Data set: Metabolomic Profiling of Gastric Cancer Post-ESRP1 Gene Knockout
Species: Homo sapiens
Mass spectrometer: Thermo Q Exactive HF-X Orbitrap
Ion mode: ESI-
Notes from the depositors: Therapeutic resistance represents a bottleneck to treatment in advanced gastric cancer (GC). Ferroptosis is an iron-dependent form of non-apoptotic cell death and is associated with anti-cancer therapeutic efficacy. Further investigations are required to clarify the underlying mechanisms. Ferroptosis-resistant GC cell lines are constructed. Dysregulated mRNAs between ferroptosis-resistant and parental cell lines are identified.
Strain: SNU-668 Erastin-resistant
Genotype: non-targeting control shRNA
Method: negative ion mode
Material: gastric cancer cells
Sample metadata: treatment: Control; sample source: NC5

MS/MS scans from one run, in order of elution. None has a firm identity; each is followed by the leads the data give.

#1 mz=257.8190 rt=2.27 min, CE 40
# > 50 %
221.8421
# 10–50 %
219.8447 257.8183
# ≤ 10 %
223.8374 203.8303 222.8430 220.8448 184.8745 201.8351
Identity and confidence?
Reads as inorganic or metal-containing ion.

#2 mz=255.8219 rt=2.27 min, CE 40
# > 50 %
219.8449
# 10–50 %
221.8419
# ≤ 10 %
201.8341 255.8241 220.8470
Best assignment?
Reads as inorganic or metal-containing ion.

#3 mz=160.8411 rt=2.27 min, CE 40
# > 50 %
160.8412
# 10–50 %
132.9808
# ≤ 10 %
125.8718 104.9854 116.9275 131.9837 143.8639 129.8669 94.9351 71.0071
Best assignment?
Reads as inorganic or metal-containing ion.

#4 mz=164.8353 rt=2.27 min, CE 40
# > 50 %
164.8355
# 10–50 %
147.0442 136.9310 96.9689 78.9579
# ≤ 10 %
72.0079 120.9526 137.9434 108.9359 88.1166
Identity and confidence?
Reads as inorganic or metal-containing ion. The spectrum may be mixed.

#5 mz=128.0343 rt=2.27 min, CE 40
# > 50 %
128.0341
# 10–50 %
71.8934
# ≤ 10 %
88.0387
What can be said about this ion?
Ion formula probably C5H6NO3-.

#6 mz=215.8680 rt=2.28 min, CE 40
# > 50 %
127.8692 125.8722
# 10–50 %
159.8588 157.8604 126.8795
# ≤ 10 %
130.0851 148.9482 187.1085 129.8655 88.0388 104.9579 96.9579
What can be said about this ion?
Reads as inorganic or metal-containing ion. The spectrum may be mixed.

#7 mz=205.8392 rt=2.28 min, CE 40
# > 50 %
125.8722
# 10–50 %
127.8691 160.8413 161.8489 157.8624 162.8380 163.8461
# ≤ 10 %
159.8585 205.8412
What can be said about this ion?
Reads as inorganic or metal-containing ion.

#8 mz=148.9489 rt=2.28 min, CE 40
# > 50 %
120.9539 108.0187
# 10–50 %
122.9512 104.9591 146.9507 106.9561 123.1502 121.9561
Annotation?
Reads as inorganic or metal-containing ion.

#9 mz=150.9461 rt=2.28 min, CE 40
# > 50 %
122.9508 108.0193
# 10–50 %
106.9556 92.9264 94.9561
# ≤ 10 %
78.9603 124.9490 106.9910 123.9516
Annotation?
Reads as inorganic or metal-containing ion. The spectrum may be mixed.

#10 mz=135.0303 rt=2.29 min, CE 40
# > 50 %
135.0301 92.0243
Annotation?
Ion formula C4H7O5-; adduct and structure open. May be an in-source fragment.

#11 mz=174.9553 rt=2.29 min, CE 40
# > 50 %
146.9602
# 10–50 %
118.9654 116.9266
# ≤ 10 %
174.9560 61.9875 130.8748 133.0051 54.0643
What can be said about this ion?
Likely calcium adduct ion: CaC3H3O6-.

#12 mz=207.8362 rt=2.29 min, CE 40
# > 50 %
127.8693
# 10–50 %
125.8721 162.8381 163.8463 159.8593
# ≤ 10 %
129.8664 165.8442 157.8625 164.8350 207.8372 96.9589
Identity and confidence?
Reads as inorganic or metal-containing ion.

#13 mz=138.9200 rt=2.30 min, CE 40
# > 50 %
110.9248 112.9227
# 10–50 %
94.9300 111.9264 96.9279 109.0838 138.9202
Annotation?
Reads as inorganic or metal-containing ion.

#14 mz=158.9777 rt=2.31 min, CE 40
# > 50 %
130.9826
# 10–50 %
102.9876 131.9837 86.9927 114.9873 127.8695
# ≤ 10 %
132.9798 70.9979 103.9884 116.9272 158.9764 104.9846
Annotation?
Mass differences fit CO to 130.9826, CO2 to 114.9873.

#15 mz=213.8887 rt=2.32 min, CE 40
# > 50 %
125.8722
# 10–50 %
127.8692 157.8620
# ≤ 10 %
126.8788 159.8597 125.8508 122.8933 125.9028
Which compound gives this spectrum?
Reads as inorganic or metal-containing ion.

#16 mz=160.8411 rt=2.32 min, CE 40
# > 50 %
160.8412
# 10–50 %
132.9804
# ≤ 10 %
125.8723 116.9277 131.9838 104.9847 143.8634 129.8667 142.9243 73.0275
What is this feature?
Reads as inorganic or metal-containing ion.

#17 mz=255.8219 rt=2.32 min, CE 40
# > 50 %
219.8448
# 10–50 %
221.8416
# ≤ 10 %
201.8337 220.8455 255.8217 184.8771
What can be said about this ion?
Reads as inorganic or metal-containing ion.

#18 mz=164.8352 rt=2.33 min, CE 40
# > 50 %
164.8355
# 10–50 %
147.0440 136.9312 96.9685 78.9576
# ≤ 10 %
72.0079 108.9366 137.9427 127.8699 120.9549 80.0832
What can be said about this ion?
Reads as inorganic or metal-containing ion. The spectrum may be mixed.

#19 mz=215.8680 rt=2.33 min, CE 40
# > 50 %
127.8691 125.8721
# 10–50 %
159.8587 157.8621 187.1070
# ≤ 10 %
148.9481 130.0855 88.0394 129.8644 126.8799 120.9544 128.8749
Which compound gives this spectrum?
Reads as inorganic or metal-containing ion.

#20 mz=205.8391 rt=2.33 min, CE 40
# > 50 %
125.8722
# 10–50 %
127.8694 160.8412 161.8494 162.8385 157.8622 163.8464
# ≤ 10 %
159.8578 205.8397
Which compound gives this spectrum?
Reads as inorganic or metal-containing ion.

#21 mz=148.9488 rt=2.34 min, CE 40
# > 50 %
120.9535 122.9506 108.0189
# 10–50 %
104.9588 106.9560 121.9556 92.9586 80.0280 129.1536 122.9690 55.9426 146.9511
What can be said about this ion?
Reads as inorganic or metal-containing ion.

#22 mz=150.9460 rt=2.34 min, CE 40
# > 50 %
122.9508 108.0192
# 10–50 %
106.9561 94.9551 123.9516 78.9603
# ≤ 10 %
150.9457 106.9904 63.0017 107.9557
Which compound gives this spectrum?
Reads as inorganic or metal-containing ion. The spectrum may be mixed.
